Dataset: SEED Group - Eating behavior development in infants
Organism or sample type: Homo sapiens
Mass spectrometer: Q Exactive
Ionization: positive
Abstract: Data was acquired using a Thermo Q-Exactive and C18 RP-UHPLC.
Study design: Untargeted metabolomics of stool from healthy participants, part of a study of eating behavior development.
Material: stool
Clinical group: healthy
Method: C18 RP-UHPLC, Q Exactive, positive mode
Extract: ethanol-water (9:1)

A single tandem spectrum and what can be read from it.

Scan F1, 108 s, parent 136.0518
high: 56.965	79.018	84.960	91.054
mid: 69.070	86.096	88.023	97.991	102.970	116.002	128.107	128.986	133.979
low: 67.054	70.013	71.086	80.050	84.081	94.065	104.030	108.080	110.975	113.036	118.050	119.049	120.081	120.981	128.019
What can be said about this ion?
Fragments with one fitting formula: 91.054 C7H7+, 84.081 C5H10N+, 79.018 C5H3O+, 69.070 C5H9+. Commonly read as 91.054 (benzyl or tropylium), though other structures fit.
